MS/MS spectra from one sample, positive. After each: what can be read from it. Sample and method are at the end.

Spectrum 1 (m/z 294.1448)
294.144 : 1000 (precursor), 56.050 : 679 (C3H6N+), 248.103 : 464 (C12H14N3O3+ (C2H6O lost)), 266.112 : 148, 220.071 : 114 (C10H10N3O3+ (C4H10O lost)), 80.013 : 83 (C4H2NO+), 98.024 : 73 (C4H4NO2+), 176.082 : 65 (C9H10N3O+), 238.081 : 52, 123.055 : 39 (C6H7N2O+), 133.039 : 29, 107.061 : 18, 248.129 : 18, 194.093 : 16, 70.029 : 12, 135.055 : 11, 105.045 : 11, 222.122 : 11, 124.039 : 10, 151.051 : 10, 261.923 : 10, 99.008 : 9
Which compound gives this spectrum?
Ion C14H20N3O4+, likely [M+H]+ of C14H19N3O4; structure open. Estimated probability 0.74. It comes off at 4.7 min.

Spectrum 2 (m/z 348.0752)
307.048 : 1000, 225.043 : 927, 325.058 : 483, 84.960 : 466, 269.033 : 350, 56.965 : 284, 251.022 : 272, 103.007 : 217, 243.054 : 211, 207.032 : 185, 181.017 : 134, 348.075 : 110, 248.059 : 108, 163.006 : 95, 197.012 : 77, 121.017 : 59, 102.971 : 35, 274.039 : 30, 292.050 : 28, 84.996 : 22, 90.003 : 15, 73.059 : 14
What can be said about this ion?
Likely metal adduct ion. Estimated probability 0.64. It comes off at 5.1 min.

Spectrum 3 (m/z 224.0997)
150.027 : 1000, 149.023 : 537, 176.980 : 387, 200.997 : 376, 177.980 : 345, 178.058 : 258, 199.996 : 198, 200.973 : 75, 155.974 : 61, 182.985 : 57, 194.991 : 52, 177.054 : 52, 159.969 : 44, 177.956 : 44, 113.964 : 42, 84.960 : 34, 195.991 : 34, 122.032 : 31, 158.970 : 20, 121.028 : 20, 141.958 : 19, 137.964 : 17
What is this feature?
Ion formula C12H15O4+; adduct and structure open. The selected precursor is its M+1 isotope peak. It comes off at 5.1 min.

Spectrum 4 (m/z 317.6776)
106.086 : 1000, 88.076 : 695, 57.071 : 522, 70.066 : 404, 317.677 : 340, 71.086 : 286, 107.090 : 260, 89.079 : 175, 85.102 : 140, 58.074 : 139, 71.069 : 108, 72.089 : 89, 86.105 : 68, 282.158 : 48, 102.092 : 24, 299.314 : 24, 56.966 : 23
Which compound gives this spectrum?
Low-mass fragments fit 106.086 C4H12NO2+, 88.076 C4H10NO+, 85.102 C6H13+, 71.086 C5H11+, 70.066 C4H8N+, 57.071 C4H9+. It comes off at 6.0 min.

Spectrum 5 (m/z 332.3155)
332.315 : 1000 (precursor), 284.294 : 172, 122.081 : 170 (C4H12NO3+), 88.076 : 164 (C4H10NO+), 74.061 : 132 (C3H8NO+), 56.050 : 126 (C3H6N+), 57.070 : 115 (C4H9+), 58.066 : 95 (C3H8N+), 71.086 : 79 (C5H11+), 118.086 : 55 (C5H12NO2+), 60.045 : 35 (C2H6NO+), 91.055 : 23 (C7H7+), 85.102 : 20 (C6H13+), 86.060 : 12 (C4H8NO+), 270.278 : 12, 104.071 : 11 (C4H10NO2+), 314.302 : 10, 89.011 : 10
Annotation?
Ion formula C19H42NO3+; adduct and structure open. Estimated probability 0.97. It comes off at 6.1 min.
Structure candidates for C19H42NO3 [M]+, most likely first: CCCCCCCCCCCCCCC[N+](O)(CCO)CCO (in silico), p=0.14; none of these, p=0.86

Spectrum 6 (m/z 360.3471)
360.346 : 1000 (precursor), 298.310 : 422, 88.076 : 211 (C4H10NO+), 102.092 : 134 (C5H12NO+), 70.066 : 133 (C4H8N+), 57.071 : 56 (C4H9+), 71.086 : 30 (C5H11+), 342.336 : 22, 58.066 : 17 (C3H8N+), 85.102 : 13, 254.283 : 6, 132.102 : 5
What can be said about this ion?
Ion C21H46NO3+, likely [M+H]+ of C21H45NO3; structure open. Estimated probability 0.99. It comes off at 6.2 min.
Structure candidates for C21H45NO3 [M+H]+, most likely first: CCCCCCCCCCCCCCCN(CCO)CCOCCO (in silico), p=0.22; none of these, p=0.78

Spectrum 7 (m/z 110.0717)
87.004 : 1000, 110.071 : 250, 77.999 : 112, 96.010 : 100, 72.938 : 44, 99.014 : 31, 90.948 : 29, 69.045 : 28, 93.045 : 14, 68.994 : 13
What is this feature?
Tentative composition C5H8N3+. This scan alone may not settle the call. Some main peaks are unassigned, so the spectrum may be mixed. It comes off at 6.5 min.

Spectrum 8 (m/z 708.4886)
89.060 : 1000 (C4H9O2+), 133.086 : 708 (C6H13O3+), 57.071 : 662 (C4H9+), 277.216 : 372, 177.112 : 333 (C8H17O4+), 87.044 : 286 (C4H7O2+), 121.065 : 245 (C8H9O+), 233.190 : 219 (C16H25O+), 131.070 : 146 (C6H11O3+), 147.080 : 138 (C10H11O+), 175.096 : 109 (C8H15O4+), 691.460 : 101, 91.055 : 80 (C7H7+), 221.138 : 79 (C10H21O5+), 165.091 : 78 (C10H13O2+), 321.242 : 75, 708.489 : 75 (precursor), 150.067 : 74, 149.096 : 69 (C10H13O+), 93.070 : 68 (C7H9+), 259.206 : 44 (C18H27O+), 119.086 : 38
Identity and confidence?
[M+NH4]+ of C36H66O12; best candidate, uncertain: Octoxynol-11, CC(C)(C)CC(C)(C)c1ccc(OCCOCCOCCOCCOCCOCCOCCOCCOCCOCCOCCO)cc1. Estimated probability 0.64. It comes off at 6.6 min.
Structure candidates for C36H66O12 [M+NH4]+, most likely first: Octoxynol-11, CC(C)(C)CC(C)(C)c1ccc(OCCOCCOCCOCCOCCOCCOCCOCCOCCOCCOCCO)cc1, p=0.64; CCCCCCCCc1ccc(OCCOCCOCCOCCOCCOCCOCCOCCOCCOCCOCCO)cc1, p=0.03; none of these, p=0.33

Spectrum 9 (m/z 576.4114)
89.060 : 1000 (C4H9O2+), 57.071 : 925 (C4H9+), 133.086 : 625 (C6H13O3+), 121.065 : 483 (C8H9O+), 559.382 : 451, 277.216 : 371, 177.112 : 292 (C8H17O4+), 233.190 : 277 (C16H25O+), 447.259 : 270 (C22H39O9+), 147.080 : 172 (C10H11O+), 576.413 : 171 (precursor), 165.091 : 164 (C10H13O2+), 87.044 : 149 (C4H7O2+), 91.055 : 90 (C7H7+), 209.117 : 81 (C12H17O3+), 93.070 : 78 (C7H9+), 131.070 : 78 (C6H11O3+), 321.242 : 78, 150.067 : 70, 221.138 : 69 (C10H21O5+), 135.081 : 40, 119.086 : 39
Annotation?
[M+NH4]+ of C30H54O9; best candidate, uncertain: Anapoe-X-114, CC(C)(C)CC(C)(C)c1ccc(OCCOCCOCCOCCOCCOCCOCCOCCO)cc1. Estimated probability 0.54. It comes off at 6.6 min.
Structure candidates for C30H54O9 [M+NH4]+, most likely first: Anapoe-X-114, CC(C)(C)CC(C)(C)c1ccc(OCCOCCOCCOCCOCCOCCOCCOCCO)cc1, p=0.54; CCCCCCCCc1ccc(OCCOCCOCCOCCOCCOCCOCCOCCO)cc1, p=0.11; none of these, p=0.35

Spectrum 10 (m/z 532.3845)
89.060 : 1000, 57.071 : 852 (C4H9+), 133.086 : 618, 403.232 : 507 (C20H35O8+), 515.358 : 484 (C28H51O8+ (NH3 lost)), 121.065 : 392 (C8H9O+), 277.216 : 328 (C18H29O2+), 177.112 : 273, 233.190 : 246 (C16H25O+), 165.091 : 171 (C10H13O2+), 70.899 : 153, 147.080 : 143 (C10H11O+), 209.117 : 133 (C12H17O3+), 532.390 : 131 (precursor), 321.244 : 119, 87.044 : 66 (C4H7O2+), 93.070 : 66 (C7H9+), 315.179 : 52, 91.054 : 49 (C7H7+), 150.067 : 49, 221.138 : 47, 167.107 : 37
Best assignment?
Likely CC(C)(C)CC(C)(C)c1ccc(OCCOCCOCCOCCOCCOCCOCCO)cc1 (C28H50O8, [M+NH4]+). Class: Benzene and substituted derivatives. Estimated probability 0.75. It comes off at 6.6 min.
Structure candidates for C28H50O8 [M+NH4]+, most likely first: CC(C)(C)CC(C)(C)c1ccc(OCCOCCOCCOCCOCCOCCOCCO)cc1, p=0.75; none of these, p=0.25

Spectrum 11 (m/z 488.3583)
359.205 : 1000, 57.071 : 817 (C4H9+), 89.060 : 808, 471.330 : 654, 401.166 : 607, 133.086 : 489, 121.065 : 485 (C8H9O+), 165.091 : 413 (C10H13O2+), 419.177 : 397, 233.190 : 249 (C16H25O+), 442.196 : 242, 424.182 : 146, 277.216 : 125, 177.112 : 103, 147.080 : 96 (C10H11O+), 488.358 : 85 (precursor), 277.004 : 85, 93.920 : 67, 454.380 : 67, 93.071 : 66 (C7H9+)
Which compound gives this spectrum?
Tentative composition C26H50NO7+. Another ion of the same compound would help confirm this. Estimated probability 0.75. It comes off at 6.6 min.

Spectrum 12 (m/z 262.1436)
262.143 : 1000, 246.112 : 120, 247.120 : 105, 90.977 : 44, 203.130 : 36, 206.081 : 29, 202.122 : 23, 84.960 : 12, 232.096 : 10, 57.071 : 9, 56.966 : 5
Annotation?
Ion C15H20NO3+, likely [M+H]+ of C15H19NO3; structure open. It comes off at 6.6 min.

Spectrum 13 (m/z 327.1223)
327.122 : 1000 (precursor), 312.099 : 357 (C18H16O5+•), 311.090 : 138, 262.928 : 102, 285.944 : 46, 161.096 : 32 (C11H13O+), 280.939 : 32, 310.309 : 30, 226.866 : 30, 95.016 : 27
Which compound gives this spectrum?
Ion C19H19O5+, likely [M+H]+ of C19H18O5; structure open. This scan alone may not settle the call. Estimated probability 0.74. It comes off at 6.9 min.
Structure candidates for C19H18O5 [M+H]+, most likely first: Eucalyptin, COc1ccc(-c2cc(=O)c3c(O)c(C)c(OC)c(C)c3o2)cc1, p=0.32; none of these, p=0.68

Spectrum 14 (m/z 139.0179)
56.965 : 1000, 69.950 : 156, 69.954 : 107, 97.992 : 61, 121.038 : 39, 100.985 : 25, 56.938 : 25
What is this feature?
Likely calcium adduct ion: CaC4H7N2O+. This scan alone may not settle the call. Estimated probability 0.90. It comes off at 7.3 min.

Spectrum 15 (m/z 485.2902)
133.101 : 1000 (C10H13+), 91.055 : 367 (C7H7+ benzyl/tropylium), 105.070 : 125 (C8H9+), 147.080 : 33, 104.062 : 24
What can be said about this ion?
Likely CCCc1ccc(C2OC(C(O)CO)C3OC(c4ccc(CCC)cc4)OC(CCC)C3O2)cc1 (C29H40O6, [M+H]+). Estimated probability 0.87. It comes off at 7.4 min.
Structure candidates for C29H40O6 [M+H]+, most likely first: CCCc1ccc(C2OC(C(O)CO)C3OC(c4ccc(CCC)cc4)OC(CCC)C3O2)cc1, p=0.87; none of these, p=0.13

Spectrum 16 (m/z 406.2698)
406.269 : 1000 (precursor), 168.175 : 230 (C11H22N+), 156.174 : 123 (C10H22N+), 360.227 : 109, 378.238 : 94, 70.066 : 91 (C4H8N+), 98.097 : 63 (C6H12N+), 55.055 : 62 (C4H7+), 80.014 : 62 (C4H2NO+), 98.024 : 60 (C4H4NO2+), 83.086 : 57 (C6H11+), 69.071 : 54 (C5H9+), 332.196 : 53, 84.081 : 45 (C5H10N+), 350.207 : 40, 95.086 : 18 (C7H11+), 81.070 : 18 (C6H9+), 97.101 : 17 (C7H13+), 67.055 : 15 (C5H7+), 151.049 : 13, 262.228 : 12 (C16H28N3+), 306.218 : 12 (C17H28N3O2+)
Identity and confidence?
Ion C22H36N3O4+, likely [M+H]+ of C22H35N3O4; structure open. Estimated probability 0.76. It comes off at 7.6 min.

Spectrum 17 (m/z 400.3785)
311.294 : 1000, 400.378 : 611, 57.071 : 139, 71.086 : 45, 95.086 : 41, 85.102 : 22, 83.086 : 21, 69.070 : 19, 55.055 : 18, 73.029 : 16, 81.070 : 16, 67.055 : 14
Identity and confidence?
Ion C24H50NO3+, likely [M]+ of C24H50NO3; structure open. It comes off at 7.7 min.

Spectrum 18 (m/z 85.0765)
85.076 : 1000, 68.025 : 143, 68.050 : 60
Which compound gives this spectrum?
Ion C4H9N2+, likely [M+H]+ of C4H8N2; structure open. It comes off at 8.1 min.

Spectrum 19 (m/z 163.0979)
148.087 : 1000, 83.061 : 983 (C4H7N2+ (C4H4N2 lost)), 107.061 : 819 (C6H7N2+ (C2H4N2 lost)), 124.087 : 446 (C6H10N3+ (C2HN lost)), 66.034 : 217 (C4H4N+ (C4H7N3 lost)), 69.889 : 151, 59.061 : 139 (C2H7N2+), 67.055 : 22, 95.086 : 19, 81.071 : 19, 123.091 : 18, 122.072 : 18, 109.101 : 18, 147.919 : 17, 97.054 : 15
Annotation?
Ion formula C8H11N4+; adduct and structure open. Estimated probability 0.97. It comes off at 8.8 min.

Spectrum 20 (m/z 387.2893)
387.288 : 1000 (precursor), 251.164 : 828 (C15H23O3+), 121.101 : 356 (C9H13+), 81.070 : 300 (C6H9+), 167.107 : 293 (C10H15O2+), 195.101 : 285 (C11H15O3+), 137.132 : 136 (C10H17+), 95.086 : 133 (C7H11+), 125.096 : 129 (C8H13O+), 107.086 : 124 (C8H11+), 93.070 : 110 (C7H9+), 149.096 : 106 (C10H13O+), 177.091 : 103 (C11H13O2+), 97.065 : 90 (C6H9O+), 109.101 : 78 (C8H13+), 139.111 : 46 (C9H15O+), 79.055 : 41 (C6H7+), 135.116 : 40 (C10H15+), 331.225 : 40, 153.091 : 37 (C9H13O2+), 105.070 : 32, 67.055 : 27
Annotation?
Ion C25H39O3+, likely [M+H]+ of C25H38O3; structure open. Estimated probability 0.76. It comes off at 8.8 min.
Structure candidates for C25H38O3 [M+H]+, most likely first: CC(C)CC(CC1=CCC2CC1C2(C)C)C1C(=O)C(C)(C)C(=O)C(C)(C)C1=O, p=0.11; CC(C)CC1CC2(CC3CC(C2)C3(C)C)OC2=C1C(=O)C(C)(C)C(=O)C2(C)C, p=0.07; C=CC1(CCC=C(C)C)CC(CC(C)C)C2=C(O1)C(C)(C)C(=O)C(C)(C)C2=O, p=0.06; CC(C)=CCCC1=CCC2(C(=O)C(C)(C)C(=O)C(C)(C)C2=O)C(CC(C)C)C1, p=0.04; CC(C)CC1C2=C(OC3(C)C=CC(C(C)C)CC13)C(C)(C)C(=O)C(C)(C)C2=O, p=0.03; none of these, p=0.69

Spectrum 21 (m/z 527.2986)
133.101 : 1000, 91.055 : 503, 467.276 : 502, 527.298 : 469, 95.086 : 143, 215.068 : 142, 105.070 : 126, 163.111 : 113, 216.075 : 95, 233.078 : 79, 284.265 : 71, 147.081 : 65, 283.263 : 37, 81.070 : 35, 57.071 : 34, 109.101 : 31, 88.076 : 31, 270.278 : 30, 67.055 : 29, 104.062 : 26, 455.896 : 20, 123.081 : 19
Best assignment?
Low-mass fragments fit 133.101 C10H13+, 105.070 C8H9+, 95.086 C7H11+, 91.055 C7H7+. It comes off at 8.9 min.

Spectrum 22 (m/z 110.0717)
110.072 : 1000 (precursor), 87.004 : 171, 69.045 : 154 (C3H5N2+ (C2H3N lost)), 68.050 : 49 (C4H6N+ (CH2N2 lost)), 77.999 : 32, 93.045 : 32 (C5H5N2+ (NH3 lost)), 83.061 : 26 (C4H7N2+ (HCN lost)), 96.010 : 19, 98.014 : 10, 72.938 : 9, 99.014 : 9
Best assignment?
Tentative composition C5H8N3+. Estimated probability 0.76. It comes off at 9.1 min.

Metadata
Mass spectrometer: Q Exactive Plus
Study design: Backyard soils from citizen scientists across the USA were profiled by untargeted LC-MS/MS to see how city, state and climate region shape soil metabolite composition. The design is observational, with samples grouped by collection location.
This injection: state: CA; method: C18 reverse phase, positive mode, Q Exactive Plus; setting: city: Ladera Ranch; extract: methanol/dichloromethane/ethyl acetate/acetonitrile 1:1:1:1; material: backyard soil
Study: Universtiy of Oklahoma USA soils 2019
